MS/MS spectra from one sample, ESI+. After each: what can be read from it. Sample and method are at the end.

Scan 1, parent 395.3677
strong (>30%): 81.071 [C6H9+] 109.101 [C8H13+] 131.085 [C10H11+] 133.101 [C10H13+] 145.101 [C11H13+] 147.117 [C11H15+] 159.117 [C12H15+] 173.133 [C13H17+] 395.368 [C29H47+ precursor]
medium (5-30%): 91.055 [C7H7+] 93.071 [C7H9+] 95.085 [C7H11+] 105.070 [C8H9+] 107.086 [C8H11+] 117.069 [C9H9+] 119.086 [C9H11+] 121.102 [C9H13+] 123.117 [C9H15+] 135.117 [C10H15+] 149.133 [C11H17+] 157.101 [C12H13+] 160.121 161.133 [C12H17+] 185.133 [C14H17+] 199.148 [C15H19+] 213.164 [C16H21+] 241.196 [C18H25+] 247.243 [C18H31+]
Likely formula C29H50O2 ([M+H-2H2O]+, ion C29H47+). Likely class: Steroids and steroid derivatives. (p = 0.90). Retention 557 s.

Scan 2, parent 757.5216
strong (>30%): 757.520 [C42H75N2NaO6P+ precursor]
medium (5-30%): 184.074
weak (<5%): 99.080 [C6H11O+] 117.091 [C6H13O2+] 157.104 175.133 [C9H19O3+] 186.125 [C11H17NNa+] 215.147 233.175 244.168 313.201 331.209 337.106 371.242 389.254 390.255 445.234 447.294 505.335 506.332 563.379 564.377 621.418 622.422 679.461 737.502 738.509 755.563
Ion formula probably C42H75N2NaO6P+. Another ion of the same compound would help confirm this. (p = 0.83). Retention 565 s.

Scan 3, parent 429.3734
strong (>30%): 429.374 [C29H49O2+ precursor]
medium (5-30%): 81.070 [C6H9+] 95.086 [C7H11+] 107.085 [C8H11+] 109.102 [C8H13+] 121.102 [C9H13+] 135.117 [C10H15+] 145.102 [C11H13+] 147.117 [C11H15+] 157.101 [C12H13+] 159.118 [C12H15+] 163.113 [C11H15O+] 175.111 [C12H15O+] 393.353 [C29H45+ (2 H2O lost)] 411.363 [C29H47O+ (H2O lost)] 412.367
weak (<5%): 111.117 [C8H15+] 119.087 [C9H11+] 133.102 [C10H13+] 149.097 [C10H13O+] 149.133 [C11H17+] 161.097 [C11H13O+] 161.133 [C12H17+] 163.148 [C12H19+] 171.118 [C13H15+] 177.128 [C12H17O+] 213.164 [C16H21+] 394.358
[M+H]+ of C29H48O2; a weak lead is CCC(CCC(C)C1CCC2C3C(=O)C=C4CC(O)CCC4(C)C3CCC12C)C(C)C or something close to it. Likely class: Steroids and steroid derivatives. (p = 0.51). Retention 567 s.
Chance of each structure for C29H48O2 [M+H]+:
0.24 CCC(CCC(C)C1CCC2C3C(=O)C=C4CC(O)CCC4(C)C3CCC12C)C(C)C
0.10 6alpha-hydroxystigmast-4-en-3-one, CCC(CCC(C)C1CCC2C3CC(O)C4=CC(=O)CCC4(C)C3CCC12C)C(C)C
0.05 CCC(CCC(C)C1CCC2C3C(C=O)=C4CC(O)CCC4(C)C3CCC12C)C(C)C
0.61 none of these

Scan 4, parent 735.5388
strong (>30%): 87.045 [C4H7O2+] 99.080 [C6H11O+] 108.086 115.076 [C6H11O2+] 117.091 [C6H13O2+] 137.108 157.123 [C9H17O2+] 175.133 [C9H19O3+] 184.074 [C5H15NO4P+] 233.176
medium (5-30%): 116.079 166.128 173.118 [C9H17O3+] 176.139 231.159 251.184 282.277 [C18H36NO+] 291.219 300.290 [C18H38NO2+] 309.229 337.105 365.139 367.270 [C17H40N2O4P+] 425.314 536.511 554.520 733.483 733.550
Ion formula probably C42H76N2O6P+. This scan alone may not settle the call. (p = 0.76). Retention 567 s.

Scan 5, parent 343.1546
strong (>30%): 105.034 [C7H5O+] 163.076 [C10H11O2+]
medium (5-30%): 88.076 106.038 164.078 340.357 341.268 341.360
weak (<5%): 269.894
[M+H]+ of C20H22O5; best candidate, uncertain: Di(propylene glycol) dibenzoate, CC(COCC(C)OC(=O)c1ccccc1)OC(=O)c1ccccc1. Likely class: Benzene and substituted derivatives. (p = 0.59). Retention 571 s.
Chance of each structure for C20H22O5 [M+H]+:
0.59 Di(propylene glycol) dibenzoate, CC(COCC(C)OC(=O)c1ccccc1)OC(=O)c1ccccc1
0.11 2-(2-benzoyloxypropoxy)propyl benzoate, CC(COC(=O)c1ccccc1)OCC(C)OC(=O)c1ccccc1
0.10 3-(3-benzoyloxypropoxy)propyl benzoate, O=C(OCCCOCCCOC(=O)c1ccccc1)c1ccccc1
0.09 2-(1-benzoyloxypropan-2-yloxy)propyl benzoate, CC(COC(=O)c1ccccc1)OC(C)COC(=O)c1ccccc1
0.11 none of these

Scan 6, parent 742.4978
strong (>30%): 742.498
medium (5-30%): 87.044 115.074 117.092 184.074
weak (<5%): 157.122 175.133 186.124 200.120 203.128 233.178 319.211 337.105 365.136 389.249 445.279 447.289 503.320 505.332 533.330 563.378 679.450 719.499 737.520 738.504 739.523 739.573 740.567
Tentative formulas, best first: C40H73NO9P+ (76% of fragment height). Fragments with one fitting formula: 87.044 C4H7O2+. Retention 573 s.

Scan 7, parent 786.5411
strong (>30%): 786.542 [C44H78NNaO7P+ precursor]
medium (5-30%): 184.073 447.293 505.334 621.419
weak (<5%): 99.081 [C6H11O+] 115.076 [C6H11O2+] 117.091 [C6H13O2+] 157.105 157.121 [C9H17O2+] 175.133 [C9H19O3+] 186.125 [C11H17NNa+] 215.147 233.175 [C12H25O4+] 291.218 313.198 331.210 337.106 389.252 445.233 448.295 506.337 563.375 564.381 622.424 679.458 737.501 738.504
Ion formula probably C44H78NNaO7P+. Another ion of the same compound would help confirm this. (p = 0.78). Retention 577 s.

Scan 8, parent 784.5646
strong (>30%): 117.092 [C6H13O2+] 175.133 [C9H19O3+] 184.074 447.292 505.336 563.376 621.419 679.460
medium (5-30%): 87.046 [C4H7O2+] 99.081 [C6H11O+] 108.087 115.075 [C6H11O2+] 157.105 [C9H17S+] 157.119 186.124 215.146 [C12H23OS+] 233.177 313.198 331.209 371.240 389.252 429.283 448.298 564.380 622.422 680.462 737.505 738.503
[M]+ of C44H83NO6PS; a weak lead is arachidonoyl monothiophosphatidylcholine, CCCCCC=CCC=CCC=CCC=CCCCC(=O)SC(COCCCCCCCCCCCCCCCC)COP(=O)(O)OCC[N+](C)(C)C or something close to it. This scan alone may not settle the call. (p = 0.57). Retention 577 s.
Chance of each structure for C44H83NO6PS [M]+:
0.33 arachidonoyl monothiophosphatidylcholine, CCCCCC=CCC=CCC=CCC=CCCCC(=O)SC(COCCCCCCCCCCCCCCCC)COP(=O)(O)OCC[N+](C)(C)C
0.67 none of these

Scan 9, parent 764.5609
strong (>30%): 87.045 [C4H7O2+] 99.081 [C6H11O+] 108.086 115.076 [C6H11O2+] 117.091 [C6H13O2+] 137.107 157.122 [C9H17O2+] 175.133 [C9H19O3+] 233.174 [C12H25O4+]
medium (5-30%): 101.096 [C6H13O+] 118.094 158.125 159.138 [C9H19O2+] 166.127 176.137 184.072 [C5H15NO4P+] 195.150 204.154 215.163 [C12H23O3+] 231.160 [C12H23O4+] 234.185 [C15H24NO+] 291.217 309.228 337.103 367.270 425.309 [C28H41O3+]
weak (<5%): 133.090 251.186
Probably PC O-36:6, C44H78NO7P, as [M+H]+. This scan alone may not settle the call. (p = 0.72). Retention 580 s.

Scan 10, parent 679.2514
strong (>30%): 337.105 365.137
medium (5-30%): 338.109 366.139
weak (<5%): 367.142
Tentative formulas, best first: C40H39O10+ (100% of fragment height). Retention 582 s.

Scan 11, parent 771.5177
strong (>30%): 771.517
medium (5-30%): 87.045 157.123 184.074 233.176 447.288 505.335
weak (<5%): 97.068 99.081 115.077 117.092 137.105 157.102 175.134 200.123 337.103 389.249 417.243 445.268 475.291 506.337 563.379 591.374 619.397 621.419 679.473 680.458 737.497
Losses from the precursor: C3H9NO2 to 680.458. Fragments with one fitting formula: 87.045 C4H7O2+. Retention 586 s.

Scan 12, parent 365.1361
strong (>30%): 365.136 [C20H22NaO5+ precursor]
medium (5-30%): 243.098 [C13H16NaO3+]
weak (<5%): 105.033 256.256 363.210
[M+Na]+ of C20H22O5; a weak lead is Di(propylene glycol) dibenzoate, CC(COCC(C)OC(=O)c1ccccc1)OC(=O)c1ccccc1 or something close to it. (p = 0.69). Retention 588 s.
Chance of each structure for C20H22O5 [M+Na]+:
0.23 Di(propylene glycol) dibenzoate, CC(COCC(C)OC(=O)c1ccccc1)OC(=O)c1ccccc1
0.11 [2-(benzoyloxymethyl)-2-(hydroxymethyl)butyl] benzoate, CCC(CO)(COC(=O)c1ccccc1)COC(=O)c1ccccc1
0.07 3-(3-benzoyloxypropoxy)propyl benzoate, O=C(OCCCOCCCOC(=O)c1ccccc1)c1ccccc1
0.05 1-(1-benzoyloxypropoxy)propyl benzoate, CCC(OC(=O)c1ccccc1)OC(CC)OC(=O)c1ccccc1
0.04 2-(2-benzoyloxypropoxy)propyl benzoate, CC(COC(=O)c1ccccc1)OCC(C)OC(=O)c1ccccc1
0.50 none of these

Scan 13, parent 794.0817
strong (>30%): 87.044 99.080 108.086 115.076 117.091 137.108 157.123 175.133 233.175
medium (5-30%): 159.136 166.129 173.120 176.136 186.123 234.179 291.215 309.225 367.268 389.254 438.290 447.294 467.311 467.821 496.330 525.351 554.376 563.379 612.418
Fragments with one fitting formula: 87.044 C4H7O2+. Retention 591 s.

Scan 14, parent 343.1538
strong (>30%): 105.033 [C7H5O+] 163.075 [C10H11O2+]
medium (5-30%): 164.081 341.264
weak (<5%): 106.038 149.060 269.898
[M+H]+ of C20H22O5; best candidate, uncertain: Di(propylene glycol) dibenzoate, CC(COCC(C)OC(=O)c1ccccc1)OC(=O)c1ccccc1. Likely class: Benzene and substituted derivatives. (p = 0.61). Retention 599 s.
Chance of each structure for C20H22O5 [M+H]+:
0.61 Di(propylene glycol) dibenzoate, CC(COCC(C)OC(=O)c1ccccc1)OC(=O)c1ccccc1
0.11 2-(2-benzoyloxypropoxy)propyl benzoate, CC(COC(=O)c1ccccc1)OCC(C)OC(=O)c1ccccc1
0.10 3-(3-benzoyloxypropoxy)propyl benzoate, O=C(OCCCOCCCOC(=O)c1ccccc1)c1ccccc1
0.09 2-(1-benzoyloxypropan-2-yloxy)propyl benzoate, CC(COC(=O)c1ccccc1)OC(C)COC(=O)c1ccccc1
0.09 none of these

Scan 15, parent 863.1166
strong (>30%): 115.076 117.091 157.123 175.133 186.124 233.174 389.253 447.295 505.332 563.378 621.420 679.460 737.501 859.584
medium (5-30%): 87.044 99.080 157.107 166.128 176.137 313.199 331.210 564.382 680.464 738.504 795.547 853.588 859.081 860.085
Fragments with one fitting formula: 87.044 C4H7O2+. Retention 618 s.

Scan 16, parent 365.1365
strong (>30%): 365.136 [C20H22NaO5+ precursor]
medium (5-30%): 243.100
weak (<5%): 105.035 [C7H5O+]
Ion formula probably C20H22NaO5+. (p = 0.63). Retention 622 s.
Chance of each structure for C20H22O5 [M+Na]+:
0.29 Di(propylene glycol) dibenzoate, CC(COCC(C)OC(=O)c1ccccc1)OC(=O)c1ccccc1
0.09 2-(2-benzoyloxypropoxy)propyl benzoate, CC(COC(=O)c1ccccc1)OCC(C)OC(=O)c1ccccc1
0.06 3-(3-benzoyloxypropoxy)propyl benzoate, O=C(OCCCOCCCOC(=O)c1ccccc1)c1ccccc1
0.05 [2-(benzoyloxymethyl)-2-(hydroxymethyl)butyl] benzoate, CCC(CO)(COC(=O)c1ccccc1)COC(=O)c1ccccc1
0.51 none of these

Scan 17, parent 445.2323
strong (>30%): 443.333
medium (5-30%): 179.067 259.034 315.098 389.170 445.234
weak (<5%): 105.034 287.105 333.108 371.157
Ion formula probably C20H39NaO7P+. Some main peaks are unassigned, so the spectrum may be mixed. Retention 623 s.

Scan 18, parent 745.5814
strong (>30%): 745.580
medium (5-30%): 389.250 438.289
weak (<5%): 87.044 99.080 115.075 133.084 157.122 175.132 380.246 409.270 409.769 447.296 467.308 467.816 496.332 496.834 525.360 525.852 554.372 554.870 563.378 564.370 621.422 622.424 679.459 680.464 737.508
The ion is C40H82NaO10+. Another ion of the same compound would help confirm this. Retention 633 s.

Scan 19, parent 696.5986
strong (>30%): 89.060 133.086 177.112
medium (5-30%): 85.100 [C6H13+] 113.136 117.088 221.134 [C17H17+] 397.401 679.570 [C38H79O9+ (NH3 lost)] 680.577 696.600 [C38H82NO9+ precursor]
Likely formula C38H78O9 ([M+NH4]+, ion C38H82NO9+). Likely class: Organooxygen compounds. (p = 0.89). Retention 634 s.
Chance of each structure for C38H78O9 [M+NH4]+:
0.17 CCCCCCCCCCCCCCCCCCCCCCOCCOCCOCCOCCOCCOCCOCCOCCO (in silico)
0.83 none of these

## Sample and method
Organism or sample type: Homo sapiens
Mass spectrometer: maXis
Preparation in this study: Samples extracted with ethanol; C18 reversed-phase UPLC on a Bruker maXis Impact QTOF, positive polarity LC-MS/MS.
Run details: material: oral cavity swab; clinical group: healthy late preterm infant; method: C18 RP-UPLC maXis Impact positive mode
